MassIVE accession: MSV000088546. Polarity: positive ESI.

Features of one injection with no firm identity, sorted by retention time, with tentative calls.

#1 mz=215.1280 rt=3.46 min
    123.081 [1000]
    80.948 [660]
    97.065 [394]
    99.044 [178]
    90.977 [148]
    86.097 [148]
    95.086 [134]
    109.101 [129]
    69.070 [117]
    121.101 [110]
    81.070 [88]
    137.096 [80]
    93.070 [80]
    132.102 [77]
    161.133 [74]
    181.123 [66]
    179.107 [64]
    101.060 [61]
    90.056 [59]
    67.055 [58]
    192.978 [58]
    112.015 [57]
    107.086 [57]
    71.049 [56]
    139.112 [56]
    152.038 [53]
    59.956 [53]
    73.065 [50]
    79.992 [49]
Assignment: Losses from the precursor: C6H10O4 to 69.070. Low-mass fragments fit 161.133 C12H17+, 139.112 C9H15O+, 137.096 C9H13O+, 123.081 C8H11O+, 121.101 C9H13+, 109.101 C8H13+, 107.086 C8H11+, 101.060 C5H9O2+, 99.044 C5H7O2+, 97.065 C6H9O+, 95.086 C7H11+, 93.070 C7H9+, 86.097 C5H12N+, 81.070 C6H9+, 71.049 C4H7O+, 69.070 C5H9+, 67.055 C5H7+.

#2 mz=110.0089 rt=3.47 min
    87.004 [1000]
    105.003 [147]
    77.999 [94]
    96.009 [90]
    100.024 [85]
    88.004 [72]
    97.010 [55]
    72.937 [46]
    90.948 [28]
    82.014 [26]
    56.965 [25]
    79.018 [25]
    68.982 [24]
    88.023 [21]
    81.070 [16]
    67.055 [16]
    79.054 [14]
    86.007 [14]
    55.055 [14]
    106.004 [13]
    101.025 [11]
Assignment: Probably not a sample metabolite as such: magnesium adduct ion, MgC3H4NO2+. (p = 0.94)

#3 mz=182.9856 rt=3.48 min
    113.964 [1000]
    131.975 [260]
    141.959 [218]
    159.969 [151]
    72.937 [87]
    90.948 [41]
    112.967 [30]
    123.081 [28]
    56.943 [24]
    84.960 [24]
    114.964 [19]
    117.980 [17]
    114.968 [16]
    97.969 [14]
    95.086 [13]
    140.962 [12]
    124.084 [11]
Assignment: Reads as inorganic or metal-containing ion. (p = 0.80)

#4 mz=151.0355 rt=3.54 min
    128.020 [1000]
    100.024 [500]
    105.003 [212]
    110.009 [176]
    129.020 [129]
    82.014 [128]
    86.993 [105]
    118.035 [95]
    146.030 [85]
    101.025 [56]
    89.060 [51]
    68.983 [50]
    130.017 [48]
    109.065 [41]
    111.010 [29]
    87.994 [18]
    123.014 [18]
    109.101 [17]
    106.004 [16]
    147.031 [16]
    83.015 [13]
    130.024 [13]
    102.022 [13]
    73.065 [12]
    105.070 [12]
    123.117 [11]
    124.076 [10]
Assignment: Probably not a sample metabolite as such: magnesium adduct ion, MgC5H7N2O2+. (p = 0.79)

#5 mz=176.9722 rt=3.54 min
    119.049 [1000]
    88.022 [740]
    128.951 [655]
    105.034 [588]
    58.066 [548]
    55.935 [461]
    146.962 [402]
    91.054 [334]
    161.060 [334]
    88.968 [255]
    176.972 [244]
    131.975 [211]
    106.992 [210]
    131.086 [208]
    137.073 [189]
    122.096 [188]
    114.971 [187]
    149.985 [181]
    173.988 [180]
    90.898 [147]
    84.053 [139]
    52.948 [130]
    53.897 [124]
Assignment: Probably not a sample metabolite as such: iron adduct ion, FeC3H7NO4+. This scan alone may not settle the call. (p = 0.93)

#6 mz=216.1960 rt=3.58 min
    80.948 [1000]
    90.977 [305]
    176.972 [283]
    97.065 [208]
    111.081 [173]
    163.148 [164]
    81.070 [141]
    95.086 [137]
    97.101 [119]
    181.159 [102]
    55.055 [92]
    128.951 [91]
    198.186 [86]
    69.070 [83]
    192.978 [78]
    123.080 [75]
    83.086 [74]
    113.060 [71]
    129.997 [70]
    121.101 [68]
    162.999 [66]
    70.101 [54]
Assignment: The ion is C12H26NO2+. Some main peaks are unassigned, so the spectrum may be mixed.

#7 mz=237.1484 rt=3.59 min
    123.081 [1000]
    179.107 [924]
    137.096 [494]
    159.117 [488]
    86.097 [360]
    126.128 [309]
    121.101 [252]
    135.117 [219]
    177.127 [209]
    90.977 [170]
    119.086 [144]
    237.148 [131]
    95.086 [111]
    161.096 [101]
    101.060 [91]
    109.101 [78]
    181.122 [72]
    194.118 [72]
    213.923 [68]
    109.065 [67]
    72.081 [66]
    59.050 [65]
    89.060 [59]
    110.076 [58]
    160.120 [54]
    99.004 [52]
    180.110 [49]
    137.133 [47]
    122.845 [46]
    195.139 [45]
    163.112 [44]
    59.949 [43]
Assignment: Losses from the precursor: C2H4O2 to 177.127. Low-mass fragments fit 159.117 C12H15+, 137.096 C9H13O+, 135.117 C10H15+, 126.128 C8H16N+, 123.081 C8H11O+, 121.101 C9H13+, 119.086 C9H11+, 109.101 C8H13+, 109.065 C7H9O+, 101.060 C5H9O2+, 95.086 C7H11+, 89.060 C4H9O2+, 86.097 C5H12N+, 72.081 C4H10N+, 59.050 C3H7O+. Often a marker: 86.097 (leucine or isoleucine immonium); isomers are possible.

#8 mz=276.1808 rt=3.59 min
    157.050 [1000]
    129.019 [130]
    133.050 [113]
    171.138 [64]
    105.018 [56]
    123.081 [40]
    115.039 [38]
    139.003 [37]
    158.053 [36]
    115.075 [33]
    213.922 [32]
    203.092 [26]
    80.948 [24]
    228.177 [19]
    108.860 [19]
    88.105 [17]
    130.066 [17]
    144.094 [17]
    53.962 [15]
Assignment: Best ion formula, uncertain: C13H26NO5+. This scan alone may not settle the call. Some main peaks are unassigned, so the spectrum may be mixed.

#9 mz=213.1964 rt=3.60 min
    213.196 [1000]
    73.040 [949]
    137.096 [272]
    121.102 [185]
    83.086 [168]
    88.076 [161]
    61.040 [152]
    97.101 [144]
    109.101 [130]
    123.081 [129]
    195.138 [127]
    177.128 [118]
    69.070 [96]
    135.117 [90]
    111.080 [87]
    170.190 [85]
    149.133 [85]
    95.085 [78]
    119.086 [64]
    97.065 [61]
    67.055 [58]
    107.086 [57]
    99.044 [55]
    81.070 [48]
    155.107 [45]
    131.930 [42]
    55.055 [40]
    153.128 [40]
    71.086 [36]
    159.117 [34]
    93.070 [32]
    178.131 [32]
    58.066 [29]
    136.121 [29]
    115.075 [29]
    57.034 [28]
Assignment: Ion C12H25N2O+, likely [M+H]+ of C12H24N2O; structure open. (p = 0.84).
Fragment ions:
- 55.055 C4H7+
- 67.055 C5H7+
- 69.070 C5H9+
- 73.040 C2H5N2O+
- 81.070 C6H9+
- 83.086 C6H11+
- 88.076 C4H10NO+
- 95.085 C7H11+
- 97.065 C6H9O+
- 97.101 C7H13+
- 107.086 C8H11+
- 109.101 C8H13+
- 111.080 C7H11O+
- 121.102 C9H13+ (C3H12N2O lost)
- 135.117 C10H15+ (C2H10N2O lost)
- 149.133 C11H17+ (CH8N2O lost)
- 153.128 C10H17O+ (C2H8N2 lost)
- 170.190 C11H24N+ (HNCO lost)
- 213.196 precursor

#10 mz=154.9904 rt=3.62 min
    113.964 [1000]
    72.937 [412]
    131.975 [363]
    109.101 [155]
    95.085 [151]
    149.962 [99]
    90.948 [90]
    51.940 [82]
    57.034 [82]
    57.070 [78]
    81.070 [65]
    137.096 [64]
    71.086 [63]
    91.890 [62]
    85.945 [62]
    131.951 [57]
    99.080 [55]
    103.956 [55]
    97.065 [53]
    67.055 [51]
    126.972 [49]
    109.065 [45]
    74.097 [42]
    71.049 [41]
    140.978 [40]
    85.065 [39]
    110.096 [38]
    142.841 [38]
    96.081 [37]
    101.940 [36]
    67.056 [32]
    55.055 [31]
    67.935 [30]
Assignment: Probably not a sample metabolite as such: iron adduct ion, FeC4H7N2O+. (p = 0.94)

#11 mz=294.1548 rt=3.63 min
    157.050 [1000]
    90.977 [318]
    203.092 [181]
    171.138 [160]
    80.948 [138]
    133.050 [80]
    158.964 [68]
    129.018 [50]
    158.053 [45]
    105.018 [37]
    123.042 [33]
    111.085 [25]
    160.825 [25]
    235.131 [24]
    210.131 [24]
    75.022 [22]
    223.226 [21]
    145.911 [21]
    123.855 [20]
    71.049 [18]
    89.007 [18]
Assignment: Likely Triethyl citrate, CCOC(=O)CC(O)(CC(=O)OCC)C(=O)OCC (C12H20O7, [M+NH4]+). Likely class: Carboxylic acids and derivatives. (p = 0.88).
Ranked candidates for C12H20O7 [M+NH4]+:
- 0.88 Triethyl citrate, CCOC(=O)CC(O)(CC(=O)OCC)C(=O)OCC
- 0.12 other
Fragment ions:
- 129.018 C5H5O4+
- 133.050 C5H9O4+
- 157.050 C7H9O4+
- 171.138 C10H19O2+
- 203.092 C9H15O5+ (C3H9NO2 lost)

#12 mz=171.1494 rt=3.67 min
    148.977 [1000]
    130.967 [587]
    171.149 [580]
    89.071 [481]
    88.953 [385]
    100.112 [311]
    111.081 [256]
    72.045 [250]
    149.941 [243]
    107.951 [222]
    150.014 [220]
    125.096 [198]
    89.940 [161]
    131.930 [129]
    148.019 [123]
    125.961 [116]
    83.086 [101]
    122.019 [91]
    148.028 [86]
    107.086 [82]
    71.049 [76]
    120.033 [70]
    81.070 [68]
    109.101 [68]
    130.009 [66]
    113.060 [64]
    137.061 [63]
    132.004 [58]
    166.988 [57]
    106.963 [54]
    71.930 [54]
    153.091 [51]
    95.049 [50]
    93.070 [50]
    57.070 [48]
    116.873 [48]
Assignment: Best ion formula, uncertain: C9H19N2O+. Some main peaks are unassigned, so the spectrum may be mixed.

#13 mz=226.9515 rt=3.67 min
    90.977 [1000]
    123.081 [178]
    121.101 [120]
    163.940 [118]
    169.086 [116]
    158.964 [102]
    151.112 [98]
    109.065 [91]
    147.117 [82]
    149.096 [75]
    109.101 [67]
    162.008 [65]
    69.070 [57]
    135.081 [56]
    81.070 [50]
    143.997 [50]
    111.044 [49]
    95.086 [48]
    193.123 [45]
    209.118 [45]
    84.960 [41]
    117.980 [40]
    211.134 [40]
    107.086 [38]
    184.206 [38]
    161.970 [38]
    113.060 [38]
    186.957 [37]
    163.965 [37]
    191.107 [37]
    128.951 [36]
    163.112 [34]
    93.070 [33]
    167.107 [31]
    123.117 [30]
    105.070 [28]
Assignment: Probably not a sample metabolite as such: salt cluster ion, C3HO4F3Na3+. This scan alone may not settle the call. (p = 0.95)

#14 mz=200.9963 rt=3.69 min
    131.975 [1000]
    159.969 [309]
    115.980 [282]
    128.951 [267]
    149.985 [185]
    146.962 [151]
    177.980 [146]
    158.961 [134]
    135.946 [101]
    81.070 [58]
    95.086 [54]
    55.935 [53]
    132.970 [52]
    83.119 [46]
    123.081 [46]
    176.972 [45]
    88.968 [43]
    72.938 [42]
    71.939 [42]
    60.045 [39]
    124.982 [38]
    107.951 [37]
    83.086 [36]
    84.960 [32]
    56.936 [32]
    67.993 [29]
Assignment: Reads as inorganic or metal-containing ion. (p = 0.80)

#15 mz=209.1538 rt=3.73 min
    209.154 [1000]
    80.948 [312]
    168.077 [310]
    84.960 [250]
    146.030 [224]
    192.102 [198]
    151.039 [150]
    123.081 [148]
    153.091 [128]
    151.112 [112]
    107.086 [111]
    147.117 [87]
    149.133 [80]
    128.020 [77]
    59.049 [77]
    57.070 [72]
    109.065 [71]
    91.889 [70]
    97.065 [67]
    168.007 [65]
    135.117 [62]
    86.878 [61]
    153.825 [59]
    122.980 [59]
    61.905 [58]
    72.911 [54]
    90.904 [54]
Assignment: Best ion formula, uncertain: C13H21O2+.

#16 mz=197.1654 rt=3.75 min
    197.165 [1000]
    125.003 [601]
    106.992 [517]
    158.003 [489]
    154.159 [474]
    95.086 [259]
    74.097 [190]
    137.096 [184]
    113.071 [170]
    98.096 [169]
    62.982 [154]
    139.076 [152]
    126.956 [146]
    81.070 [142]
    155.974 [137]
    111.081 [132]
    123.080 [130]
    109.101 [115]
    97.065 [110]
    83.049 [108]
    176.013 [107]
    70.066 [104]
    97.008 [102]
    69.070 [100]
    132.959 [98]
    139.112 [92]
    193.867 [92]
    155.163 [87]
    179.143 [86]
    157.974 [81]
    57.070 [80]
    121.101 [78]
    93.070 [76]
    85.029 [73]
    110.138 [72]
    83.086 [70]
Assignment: Best ion formula, uncertain: C11H21N2O+. The call may need more than this one scan.
